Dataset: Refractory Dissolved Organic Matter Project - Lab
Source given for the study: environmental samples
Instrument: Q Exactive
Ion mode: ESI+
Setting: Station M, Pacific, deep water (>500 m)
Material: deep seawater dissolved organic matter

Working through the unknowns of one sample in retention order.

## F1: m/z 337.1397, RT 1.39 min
263.101/27 C13H15N2O4+; 274.106/16 C15H16NO4+; 275.137/17; 277.120/41; 291.098/46; 291.132/49 C15H19N2O4+; 293.113/24 C14H17N2O5+; 305.113/80 C15H17N2O5+; 305.149/18; 319.091/65; 319.128/117 C16H19N2O5+; 319.165/37; 320.111/35 C16H18NO6+; 337.139/999 C16H21N2O6+ precursor
-> Best ion formula, uncertain: C16H21N2O6+.

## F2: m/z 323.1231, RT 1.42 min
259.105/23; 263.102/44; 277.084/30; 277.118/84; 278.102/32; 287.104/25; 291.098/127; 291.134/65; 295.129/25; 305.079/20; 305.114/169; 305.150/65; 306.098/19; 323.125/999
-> Mass differences fit CO to 295.129, CH3NO to 278.102, CH2O2 to 277.118, C2H4O2 to 263.102. No formula scored well. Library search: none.

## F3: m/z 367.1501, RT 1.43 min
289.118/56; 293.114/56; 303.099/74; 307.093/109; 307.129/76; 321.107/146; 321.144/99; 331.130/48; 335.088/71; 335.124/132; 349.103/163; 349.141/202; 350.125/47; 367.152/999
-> Mass differences fit CH4O to 335.124, CH2O2 to 321.144, C2H6O to 321.107, C2H4O2 to 307.129. No formula scored well. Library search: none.

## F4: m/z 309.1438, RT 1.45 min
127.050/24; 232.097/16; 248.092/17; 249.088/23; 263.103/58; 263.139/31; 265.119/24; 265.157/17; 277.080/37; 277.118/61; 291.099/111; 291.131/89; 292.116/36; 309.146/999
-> Mass differences fit NH3 to 292.116, CH4O to 277.118, CH2O2 to 263.139. By mass alone: 127.050 C5H7N2O2+. No formula scored well. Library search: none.

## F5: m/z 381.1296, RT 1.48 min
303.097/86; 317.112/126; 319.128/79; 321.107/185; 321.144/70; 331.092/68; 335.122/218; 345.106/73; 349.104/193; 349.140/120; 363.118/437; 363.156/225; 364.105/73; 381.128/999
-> Best ion formula, uncertain: C20H22NaO6+. This scan alone may not settle the call.

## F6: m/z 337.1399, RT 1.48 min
263.101/36 C13H15N2O4+; 277.117/31 C14H17N2O4+; 291.100/54; 291.132/63 C15H19N2O4+; 293.149/24 C15H21N2O4+; 301.116/18; 305.077/21; 305.113/72 C15H17N2O5+; 309.109/26; 319.091/58; 319.128/133 C16H19N2O5+; 319.164/32; 320.113/29; 337.140/999 C16H21N2O6+ precursor
-> Best ion formula, uncertain: C16H21N2O6+.

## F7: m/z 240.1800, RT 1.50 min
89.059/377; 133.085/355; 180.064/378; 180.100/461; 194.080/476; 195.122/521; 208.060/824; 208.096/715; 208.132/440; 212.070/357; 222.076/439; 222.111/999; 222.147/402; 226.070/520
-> Ion formula C10H26NO5+; adduct and structure open. This scan alone may not settle the call.

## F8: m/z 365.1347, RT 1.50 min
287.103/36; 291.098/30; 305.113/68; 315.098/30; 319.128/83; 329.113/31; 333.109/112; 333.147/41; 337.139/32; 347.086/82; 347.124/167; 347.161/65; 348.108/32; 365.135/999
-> Mass differences fit NH3 to 348.108, H2O to 347.124, CH2O2 to 319.128, C2H4O2 to 305.113. No formula scored well. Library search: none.

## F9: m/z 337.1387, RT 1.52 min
259.106/24 C14H15N2O3+; 263.100/28; 277.117/54 C14H17N2O4+; 291.098/61; 291.128/45; 292.118/25 C15H18NO5+; 293.148/30 C15H21N2O4+; 305.112/87 C15H17N2O5+; 305.147/21; 319.091/47; 319.127/132 C16H19N2O5+; 319.163/46; 320.112/19 C16H18NO6+; 337.139/999 C16H21N2O6+ precursor
-> Best ion formula, uncertain: C16H21N2O6+. This scan alone may not settle the call.

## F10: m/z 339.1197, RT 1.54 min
265.118/50 C13H17N2O4+; 275.103/67 C14H15N2O4+; 277.118/56 C14H17N2O4+; 279.098/107; 279.134/53; 289.119/63; 293.113/173 C14H17N2O5+; 303.096/59 C15H15N2O5+; 307.093/108; 307.130/149; 321.108/339 C15H17N2O6+; 321.145/200; 322.093/97; 339.119/999 C15H19N2O7+ precursor
-> Best ion formula, uncertain: C15H19N2O7+. This scan alone may not settle the call.

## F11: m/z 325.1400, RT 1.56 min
262.106/31 C14H16NO4+; 265.118/55 C13H17N2O4+; 279.098/58; 279.133/69 C14H19N2O4+; 280.117/32 C14H18NO5+; 289.119/50; 293.079/23; 293.113/87 C14H17N2O5+; 293.149/30; 307.092/61; 307.128/170 C15H19N2O5+; 307.164/47; 308.112/38 C15H18NO6+; 325.140/999 C15H21N2O6+ precursor
-> Ion C15H21N2O6+, likely [M+H]+ of C15H20N2O6; structure open.

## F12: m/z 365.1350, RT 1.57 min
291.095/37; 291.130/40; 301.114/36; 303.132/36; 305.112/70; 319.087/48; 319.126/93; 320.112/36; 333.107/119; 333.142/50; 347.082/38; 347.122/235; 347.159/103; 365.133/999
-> Mass differences fit CH4O to 333.107, CH3NO to 320.112. No formula scored well. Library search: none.

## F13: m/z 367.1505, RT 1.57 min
293.113/60; 303.092/45; 307.091/54 C14H15N2O6+; 307.127/87 C15H19N2O5+; 317.111/46 C16H17N2O5+; 321.107/164 C15H17N2O6+; 321.144/66 C16H21N2O5+; 331.090/48; 331.129/45 C17H19N2O5+; 335.086/92; 335.123/133 C16H19N2O6+; 349.108/225; 349.139/215 C17H21N2O6+; 367.149/999 C17H23N2O7+ precursor
-> Best ion formula, uncertain: C17H23N2O7+. This scan alone may not settle the call.

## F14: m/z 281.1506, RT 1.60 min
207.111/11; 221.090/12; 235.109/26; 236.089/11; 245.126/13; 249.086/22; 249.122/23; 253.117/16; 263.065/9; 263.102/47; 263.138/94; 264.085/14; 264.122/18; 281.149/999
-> Mass differences fit C2H6O to 235.109. No formula scored well. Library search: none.

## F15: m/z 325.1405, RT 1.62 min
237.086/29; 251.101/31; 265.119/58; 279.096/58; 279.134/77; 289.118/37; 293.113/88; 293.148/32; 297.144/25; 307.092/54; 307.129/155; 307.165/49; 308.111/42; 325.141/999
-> Mass differences fit H2O to 307.129, CH4O to 293.113, CH2O2 to 279.134, C2H4O2 to 265.119. No formula scored well. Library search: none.

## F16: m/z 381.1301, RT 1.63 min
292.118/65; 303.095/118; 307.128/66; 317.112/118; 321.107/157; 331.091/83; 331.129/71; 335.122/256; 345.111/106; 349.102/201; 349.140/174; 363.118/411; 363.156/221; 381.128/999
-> Best ion formula, uncertain: C20H22NaO6+. This scan alone may not settle the call.

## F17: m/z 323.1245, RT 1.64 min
249.086/25 C12H13N2O4+; 259.107/24 C14H15N2O3+; 263.103/39 C13H15N2O4+; 277.117/98 C14H17N2O4+; 278.102/29 C14H16NO5+; 279.133/31 C14H19N2O4+; 291.097/113 C14H15N2O5+; 291.133/45; 305.077/24; 305.112/156 C15H17N2O5+; 305.149/79; 306.097/34 C15H16NO6+; 306.133/21; 323.124/999 C15H19N2O6+ precursor
-> Best ion formula, uncertain: C15H19N2O6+.

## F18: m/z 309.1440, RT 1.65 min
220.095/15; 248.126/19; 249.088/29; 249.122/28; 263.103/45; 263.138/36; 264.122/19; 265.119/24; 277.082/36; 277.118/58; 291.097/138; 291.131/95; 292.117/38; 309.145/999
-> Ion formula C15H21N2O5+; adduct and structure open. This scan alone may not settle the call.

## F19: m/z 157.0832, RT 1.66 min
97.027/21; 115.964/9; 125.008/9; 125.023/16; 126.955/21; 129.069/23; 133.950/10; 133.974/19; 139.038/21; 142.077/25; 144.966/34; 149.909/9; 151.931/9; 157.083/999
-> No formula scored well. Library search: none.

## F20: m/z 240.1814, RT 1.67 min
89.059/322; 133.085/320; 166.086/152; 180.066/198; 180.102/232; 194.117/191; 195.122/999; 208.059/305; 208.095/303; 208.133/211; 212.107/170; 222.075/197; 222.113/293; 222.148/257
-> No formula scored well. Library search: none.

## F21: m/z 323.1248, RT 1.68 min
249.122/27 C13H17N2O3+; 261.123/26 C14H17N2O3+; 262.107/23 C14H16NO4+; 263.102/61 C13H15N2O4+; 277.117/105 C14H17N2O4+; 278.101/30 C14H16NO5+; 279.133/25 C14H19N2O4+; 291.095/102; 291.133/50; 295.128/29 C14H19N2O5+; 305.113/149 C15H17N2O5+; 305.149/62; 306.097/43 C15H16NO6+; 323.124/999 C15H19N2O6+ precursor
-> Best ion formula, uncertain: C15H19N2O6+.

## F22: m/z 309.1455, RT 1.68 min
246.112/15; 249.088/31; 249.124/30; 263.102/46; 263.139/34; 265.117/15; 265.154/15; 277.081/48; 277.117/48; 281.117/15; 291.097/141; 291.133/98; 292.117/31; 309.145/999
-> Ion formula C15H21N2O5+; adduct and structure open.

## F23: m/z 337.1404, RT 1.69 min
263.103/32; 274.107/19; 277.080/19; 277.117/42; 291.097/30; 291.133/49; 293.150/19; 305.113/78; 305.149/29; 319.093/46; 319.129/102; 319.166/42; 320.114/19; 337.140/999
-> Best ion formula, uncertain: C16H21N2O6+.

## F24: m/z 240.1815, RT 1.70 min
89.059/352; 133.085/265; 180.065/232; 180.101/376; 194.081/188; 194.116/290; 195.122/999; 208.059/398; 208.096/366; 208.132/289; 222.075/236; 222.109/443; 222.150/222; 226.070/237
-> No formula scored well. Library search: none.

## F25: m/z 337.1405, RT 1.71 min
277.118/40 C14H17N2O4+; 291.097/36 C14H15N2O5+; 291.133/49 C15H19N2O4+; 292.115/21; 301.115/17; 305.076/17; 305.112/81 C15H17N2O5+; 305.149/25; 309.108/19 C14H17N2O6+; 319.091/54; 319.128/108 C16H19N2O5+; 319.164/66; 320.113/20; 337.139/999 C16H21N2O6+ precursor
-> Best ion formula, uncertain: C16H21N2O6+.

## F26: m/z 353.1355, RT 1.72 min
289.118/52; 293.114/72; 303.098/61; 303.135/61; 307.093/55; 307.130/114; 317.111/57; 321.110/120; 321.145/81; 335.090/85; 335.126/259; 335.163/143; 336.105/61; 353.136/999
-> Mass differences fit CH2O2 to 307.130, C2H6O to 307.093, C2H4O2 to 293.114, CH2O2 + H2O to 289.118. No formula scored well. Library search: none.

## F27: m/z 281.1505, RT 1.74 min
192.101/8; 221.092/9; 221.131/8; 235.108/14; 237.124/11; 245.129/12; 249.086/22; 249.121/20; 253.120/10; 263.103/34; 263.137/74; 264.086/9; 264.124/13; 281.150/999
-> Mass differences fit NH3 to 264.124, C2H4 to 253.120, 2 H2O to 245.129, C2H6O to 235.108. No formula scored well. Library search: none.

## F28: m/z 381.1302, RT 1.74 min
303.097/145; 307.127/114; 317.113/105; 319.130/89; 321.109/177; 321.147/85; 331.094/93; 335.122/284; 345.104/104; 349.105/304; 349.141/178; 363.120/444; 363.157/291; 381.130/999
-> Reads as metal adduct ion.

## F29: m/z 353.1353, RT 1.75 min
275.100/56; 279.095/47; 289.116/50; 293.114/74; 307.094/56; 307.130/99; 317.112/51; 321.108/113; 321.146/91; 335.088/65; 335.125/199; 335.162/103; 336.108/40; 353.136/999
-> Mass differences fit CH4O to 321.108, CH2O2 to 307.130, C2H6O to 307.094, C2H4O2 to 293.114. No formula scored well. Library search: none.
